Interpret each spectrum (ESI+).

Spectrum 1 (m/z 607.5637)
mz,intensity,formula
590.6279,21,
552.8924,20,
552.2893,166,
551.4467,35,
516.6182,19,
342.2969,26,
326.3606,61,
325.3954,63,
323.3465,39,
286.2732,41,
280.1625,19,
279.2633,38,
268.2744,758,
267.2320,999,C17H31O2+
249.1978,205,
240.2155,23,
239.2881,25,
194.1078,20,
180.1436,46,
167.1779,30,
165.1794,42,
155.0996,18,
153.1255,97,
151.1825,40,
138.0823,26,
137.0948,100,
129.1700,38,
126.0616,25,
Which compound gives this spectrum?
Ion formula C39H75O4+; adduct and structure open. This scan alone may not settle the call. Observed at 65.1 min.

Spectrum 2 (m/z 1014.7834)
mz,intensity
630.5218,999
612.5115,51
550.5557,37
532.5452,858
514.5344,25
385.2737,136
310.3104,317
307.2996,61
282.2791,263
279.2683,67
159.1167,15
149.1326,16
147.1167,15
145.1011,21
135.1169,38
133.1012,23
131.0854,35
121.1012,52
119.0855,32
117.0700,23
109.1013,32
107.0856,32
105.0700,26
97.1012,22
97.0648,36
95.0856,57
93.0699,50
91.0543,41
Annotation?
By mass alone: 121.1012 C9H13+, 95.0856 C7H11+, 93.0699 C7H9+. Observed at 65.1 min.

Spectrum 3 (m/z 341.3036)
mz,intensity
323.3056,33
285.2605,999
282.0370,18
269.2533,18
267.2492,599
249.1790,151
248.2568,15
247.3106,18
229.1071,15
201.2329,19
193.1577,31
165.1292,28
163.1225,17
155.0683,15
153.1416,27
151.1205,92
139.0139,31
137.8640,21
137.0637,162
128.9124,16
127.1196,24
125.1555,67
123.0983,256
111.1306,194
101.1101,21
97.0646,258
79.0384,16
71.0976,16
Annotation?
Ion formula C21H41O3+; adduct and structure open. This scan alone may not settle the call. Observed at 65.3 min.

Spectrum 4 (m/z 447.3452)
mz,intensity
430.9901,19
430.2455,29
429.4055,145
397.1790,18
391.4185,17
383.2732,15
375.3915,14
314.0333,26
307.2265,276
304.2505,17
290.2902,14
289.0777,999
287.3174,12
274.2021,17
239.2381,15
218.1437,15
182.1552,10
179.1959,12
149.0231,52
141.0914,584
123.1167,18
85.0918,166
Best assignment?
Ion formula probably C28H47O4+. Much of the strong signal is not assigned to this ion. Observed at 65.4 min.

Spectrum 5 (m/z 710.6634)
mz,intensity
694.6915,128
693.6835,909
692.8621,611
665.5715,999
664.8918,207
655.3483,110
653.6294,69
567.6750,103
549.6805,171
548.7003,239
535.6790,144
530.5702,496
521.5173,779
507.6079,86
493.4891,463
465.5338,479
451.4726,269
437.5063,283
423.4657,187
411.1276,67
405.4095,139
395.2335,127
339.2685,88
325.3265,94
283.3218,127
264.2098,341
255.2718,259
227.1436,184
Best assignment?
Ion formula probably C44H88NO5+. Observed at 65.4 min.

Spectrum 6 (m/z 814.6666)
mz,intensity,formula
756.3589,162,
755.3547,17,
673.5140,55,
651.5331,22,
197.0804,999,C10H13O4+ from *Cc1c(C)c(O)c(OC)c(OC)c1O
189.1633,11,
185.0769,12,
184.0730,176,C9H12O4+•
182.0564,15,
175.1481,14,
169.0862,14,
164.0082,25,
163.1484,15,
161.1315,16,
154.0620,14,
151.0749,18,
149.1323,41,C11H17+
147.1165,11,
137.1320,19,
135.1165,28,
123.1166,46,C9H15+ from *C=C(C)CCC=C(C)C
121.1010,44,C9H13+
120.9657,20,
119.0846,13,
109.1011,63,C8H13+
107.0854,24,
95.0853,66,C7H11+
93.0699,13,
Identity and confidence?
Likely ubiquinol-9, COc1c(O)c(C)c(CC=C(C)CCC=C(C)CCC=C(C)CCC=C(C)CCC=C(C)CCC=C(C)CCC=C(C)CCC=C(C)CCC=C(C)C)c(O)c1OC (C54H84O4, [M+NH4]+). Observed at 65.5 min.
Possible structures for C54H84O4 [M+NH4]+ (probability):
  ubiquinol-9, COc1c(O)c(C)c(CC=C(C)CCC=C(C)CCC=C(C)CCC=C(C)CCC=C(C)CCC=C(C)CCC=C(C)CCC=C(C)CCC=C(C)C)c(O)c1OC, p=72%
  none of these, p=28%

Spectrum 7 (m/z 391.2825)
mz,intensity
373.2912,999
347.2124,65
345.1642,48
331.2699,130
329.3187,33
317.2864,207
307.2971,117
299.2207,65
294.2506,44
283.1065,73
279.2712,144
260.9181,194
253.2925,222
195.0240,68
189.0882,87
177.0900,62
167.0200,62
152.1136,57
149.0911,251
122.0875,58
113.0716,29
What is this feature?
Ion formula probably C24H39O4+. This scan alone may not settle the call. Much of the strong signal is not assigned to this ion. Observed at 65.6 min.

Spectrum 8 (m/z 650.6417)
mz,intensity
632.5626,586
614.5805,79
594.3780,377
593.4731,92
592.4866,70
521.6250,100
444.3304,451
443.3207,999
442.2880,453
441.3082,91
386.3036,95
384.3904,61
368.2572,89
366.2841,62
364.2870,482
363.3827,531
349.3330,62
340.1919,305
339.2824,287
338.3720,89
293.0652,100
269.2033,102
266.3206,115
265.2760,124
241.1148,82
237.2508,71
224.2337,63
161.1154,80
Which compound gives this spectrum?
Ion formula probably C42H84NO3+. Observed at 65.6 min.

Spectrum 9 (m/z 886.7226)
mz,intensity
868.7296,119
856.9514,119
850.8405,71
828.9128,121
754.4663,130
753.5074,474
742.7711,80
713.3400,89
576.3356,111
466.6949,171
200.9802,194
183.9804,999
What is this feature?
Ion formula probably C51H101NO8P+. This scan alone may not settle the call. Observed at 65.6 min.

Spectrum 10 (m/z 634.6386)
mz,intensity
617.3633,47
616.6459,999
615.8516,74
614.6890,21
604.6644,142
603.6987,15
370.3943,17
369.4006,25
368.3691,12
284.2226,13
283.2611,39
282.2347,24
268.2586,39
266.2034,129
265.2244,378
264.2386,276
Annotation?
Ion formula probably C42H82NO2+. What was isolated is the M+2 isotope of that ion. Observed at 65.7 min.

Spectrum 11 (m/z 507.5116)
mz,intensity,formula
507.5129,999,C34H67O2+ precursor
453.4662,460,C30H61O2+
435.4555,19,C30H59O+
433.4402,34,C30H57O+
415.4298,17,
209.1895,18,
205.1947,18,
195.1742,21,C13H23O+
181.1582,24,C12H21O+
177.1637,30,C13H21+
167.1429,34,C11H19O+
163.1478,31,C12H19+
153.1272,42,C10H17O+
151.1478,19,C11H19+
149.1323,46,C11H17+
139.1115,50,C9H15O+
137.1323,45,C10H17+
135.1167,47,C10H15+
125.1325,31,C9H17+
125.0958,35,C8H13O+
123.1167,94,C9H15+
121.1012,33,C9H13+
111.1168,89,C8H15+
109.1011,114,C8H13+
103.0753,36,C5H11O2+
97.1011,156,C7H13+
97.0649,19,C6H9O+
95.0855,167,C7H11+
What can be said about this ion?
Ion formula probably C34H67O2+. Observed at 65.8 min.

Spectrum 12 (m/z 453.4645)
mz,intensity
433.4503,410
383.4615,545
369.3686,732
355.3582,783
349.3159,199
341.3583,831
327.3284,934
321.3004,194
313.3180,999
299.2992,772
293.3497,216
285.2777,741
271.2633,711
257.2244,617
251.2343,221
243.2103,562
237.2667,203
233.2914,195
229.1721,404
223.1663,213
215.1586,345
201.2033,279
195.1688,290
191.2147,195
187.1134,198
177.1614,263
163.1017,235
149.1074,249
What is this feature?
Ion formula probably C30H61O2+. Much of the strong signal is not assigned to this ion. Observed at 65.8 min.

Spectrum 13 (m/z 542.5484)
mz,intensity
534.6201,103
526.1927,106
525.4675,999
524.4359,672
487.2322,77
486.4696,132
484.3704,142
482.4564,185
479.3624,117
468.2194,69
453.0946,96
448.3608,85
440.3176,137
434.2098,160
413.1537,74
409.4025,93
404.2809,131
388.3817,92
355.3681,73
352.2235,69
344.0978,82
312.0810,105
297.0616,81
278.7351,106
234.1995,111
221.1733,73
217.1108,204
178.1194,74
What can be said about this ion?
Ion formula probably C34H72NO3+. This scan alone may not settle the call. Observed at 65.8 min.

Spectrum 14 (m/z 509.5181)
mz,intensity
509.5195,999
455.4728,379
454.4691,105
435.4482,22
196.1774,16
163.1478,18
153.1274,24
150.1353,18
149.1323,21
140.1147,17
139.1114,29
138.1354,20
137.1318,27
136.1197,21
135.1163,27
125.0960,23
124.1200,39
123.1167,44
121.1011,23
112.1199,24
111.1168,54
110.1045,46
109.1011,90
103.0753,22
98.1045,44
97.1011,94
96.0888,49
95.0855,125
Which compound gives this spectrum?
By mass alone: 153.1274 C10H17O+, 149.1323 C11H17+, 137.1318 C10H17+, 135.1163 C10H15+, 125.0960 C8H13O+, 123.1167 C9H15+, 121.1011 C9H13+, 111.1168 C8H15+, 109.1011 C8H13+, 103.0753 C5H11O2+, 97.1011 C7H13+, 95.0855 C7H11+. Observed at 65.9 min.

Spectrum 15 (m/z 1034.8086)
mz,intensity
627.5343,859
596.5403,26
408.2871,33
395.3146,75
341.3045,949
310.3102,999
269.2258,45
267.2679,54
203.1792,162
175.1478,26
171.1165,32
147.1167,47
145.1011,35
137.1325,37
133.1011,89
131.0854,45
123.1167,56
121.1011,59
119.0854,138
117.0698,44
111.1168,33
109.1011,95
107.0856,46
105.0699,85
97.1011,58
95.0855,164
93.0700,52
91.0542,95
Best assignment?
By mass alone: 133.1011 C10H13+, 123.1167 C9H15+, 121.1011 C9H13+, 119.0854 C9H11+, 109.1011 C8H13+, 105.0699 C8H9+, 97.1011 C7H13+, 95.0855 C7H11+, 93.0700 C7H9+, 91.0542 C7H7+. Observed at 65.9 min.

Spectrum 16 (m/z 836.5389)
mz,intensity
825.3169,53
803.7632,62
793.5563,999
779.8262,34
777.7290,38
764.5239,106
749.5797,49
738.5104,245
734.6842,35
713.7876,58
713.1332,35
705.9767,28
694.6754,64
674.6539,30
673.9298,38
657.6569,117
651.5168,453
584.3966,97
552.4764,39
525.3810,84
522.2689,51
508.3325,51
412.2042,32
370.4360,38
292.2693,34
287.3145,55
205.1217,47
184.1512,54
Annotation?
Ion formula C46H79NO10P+; adduct and structure open. This scan alone may not settle the call. Observed at 66.2 min.

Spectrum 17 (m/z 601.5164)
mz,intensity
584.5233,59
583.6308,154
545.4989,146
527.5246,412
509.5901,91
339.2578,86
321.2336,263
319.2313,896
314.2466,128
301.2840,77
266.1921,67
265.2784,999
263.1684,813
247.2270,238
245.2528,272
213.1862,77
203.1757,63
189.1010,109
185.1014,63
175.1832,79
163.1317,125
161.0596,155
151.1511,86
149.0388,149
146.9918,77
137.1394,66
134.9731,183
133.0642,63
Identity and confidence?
Ion formula probably C39H69O4+. Much of the strong signal is not assigned to this ion. Observed at 66.3 min.

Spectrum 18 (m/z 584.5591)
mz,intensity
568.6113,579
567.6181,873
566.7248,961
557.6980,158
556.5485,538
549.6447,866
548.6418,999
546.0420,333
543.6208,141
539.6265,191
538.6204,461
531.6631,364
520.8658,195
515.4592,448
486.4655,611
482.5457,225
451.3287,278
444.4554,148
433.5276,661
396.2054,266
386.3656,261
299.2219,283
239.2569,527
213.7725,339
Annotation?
Ion formula probably C36H74NO4+. Observed at 66.3 min.

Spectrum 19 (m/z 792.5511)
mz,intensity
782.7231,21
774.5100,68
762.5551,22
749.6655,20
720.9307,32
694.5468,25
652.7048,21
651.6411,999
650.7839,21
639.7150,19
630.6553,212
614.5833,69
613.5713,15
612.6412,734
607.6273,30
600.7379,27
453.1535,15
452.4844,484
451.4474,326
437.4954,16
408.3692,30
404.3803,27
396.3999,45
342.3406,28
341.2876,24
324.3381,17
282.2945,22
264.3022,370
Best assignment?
Ion formula probably C45H79NO8P+. Much of the strong signal is not assigned to this ion. Observed at 66.4 min.

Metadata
Species: Mus musculus
Mass spectrometer: LTQ Orbitrap Velos
Preparation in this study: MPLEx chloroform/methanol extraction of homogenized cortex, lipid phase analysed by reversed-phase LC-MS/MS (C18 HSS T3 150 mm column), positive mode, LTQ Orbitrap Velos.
Run details: time: 2 days; extract: MPLEx chloroform/methanol, lipid phase; method: LC-MS/MS lipidomics, positive mode, C18 150 mm; treatment: West Nile virus E218A mutant; material: brain cortex; strain: C57BL/6J
Dataset: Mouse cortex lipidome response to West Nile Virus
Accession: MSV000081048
